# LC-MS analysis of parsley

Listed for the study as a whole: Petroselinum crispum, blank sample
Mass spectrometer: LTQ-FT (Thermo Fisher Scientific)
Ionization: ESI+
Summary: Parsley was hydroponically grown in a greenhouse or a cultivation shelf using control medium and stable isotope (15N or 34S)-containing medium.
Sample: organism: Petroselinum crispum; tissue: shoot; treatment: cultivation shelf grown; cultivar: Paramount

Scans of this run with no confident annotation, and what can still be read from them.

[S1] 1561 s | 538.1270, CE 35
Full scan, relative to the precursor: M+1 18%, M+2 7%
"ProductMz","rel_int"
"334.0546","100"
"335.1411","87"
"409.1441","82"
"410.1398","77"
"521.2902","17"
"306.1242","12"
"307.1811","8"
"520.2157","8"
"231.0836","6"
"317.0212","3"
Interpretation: Unassigned.

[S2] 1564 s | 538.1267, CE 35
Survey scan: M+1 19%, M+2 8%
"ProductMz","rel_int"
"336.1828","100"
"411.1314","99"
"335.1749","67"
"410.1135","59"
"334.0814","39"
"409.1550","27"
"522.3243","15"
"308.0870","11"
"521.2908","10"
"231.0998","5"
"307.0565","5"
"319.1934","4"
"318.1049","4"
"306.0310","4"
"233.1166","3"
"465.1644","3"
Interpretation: Unassigned.

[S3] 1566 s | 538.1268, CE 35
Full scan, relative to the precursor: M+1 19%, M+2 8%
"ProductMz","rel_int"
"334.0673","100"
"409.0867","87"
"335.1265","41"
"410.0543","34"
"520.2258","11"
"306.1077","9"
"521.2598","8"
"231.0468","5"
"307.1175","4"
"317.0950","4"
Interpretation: Ranked ion formulas (unconfirmed): C26H24N3O8S+ 0.09.

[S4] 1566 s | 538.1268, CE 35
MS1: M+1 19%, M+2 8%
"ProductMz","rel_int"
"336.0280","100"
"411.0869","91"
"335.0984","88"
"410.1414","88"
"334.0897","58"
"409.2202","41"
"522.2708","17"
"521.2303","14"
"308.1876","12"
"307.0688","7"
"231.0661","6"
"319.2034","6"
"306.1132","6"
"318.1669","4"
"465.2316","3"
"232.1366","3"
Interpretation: No confident match or formula.

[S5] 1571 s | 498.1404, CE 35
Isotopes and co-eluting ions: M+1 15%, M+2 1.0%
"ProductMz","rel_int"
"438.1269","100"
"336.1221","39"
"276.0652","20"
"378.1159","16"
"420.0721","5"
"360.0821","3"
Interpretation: Ranked ion formulas (unconfirmed): C17H30N3O10P2+ 0.43.

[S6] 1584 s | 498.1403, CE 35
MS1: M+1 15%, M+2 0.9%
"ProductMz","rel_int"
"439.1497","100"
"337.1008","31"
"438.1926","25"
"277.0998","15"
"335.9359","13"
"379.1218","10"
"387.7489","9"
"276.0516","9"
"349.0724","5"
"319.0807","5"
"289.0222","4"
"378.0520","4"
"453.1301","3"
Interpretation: Ranked ion formulas (unconfirmed): C17H30N3O10P2+ 0.49.

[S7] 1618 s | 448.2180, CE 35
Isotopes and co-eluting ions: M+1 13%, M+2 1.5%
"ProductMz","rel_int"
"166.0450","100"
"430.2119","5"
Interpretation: Ranked ion formulas (unconfirmed): C24H35ClN3OS+ 0.31.

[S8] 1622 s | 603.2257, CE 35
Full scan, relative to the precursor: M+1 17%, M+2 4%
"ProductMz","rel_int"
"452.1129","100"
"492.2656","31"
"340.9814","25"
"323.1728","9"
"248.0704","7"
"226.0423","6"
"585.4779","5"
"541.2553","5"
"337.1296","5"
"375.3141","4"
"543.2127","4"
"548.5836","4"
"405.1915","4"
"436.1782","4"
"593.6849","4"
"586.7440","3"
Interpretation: Ranked ion formulas (unconfirmed): C33H36FN4O2S2+ 0.13.
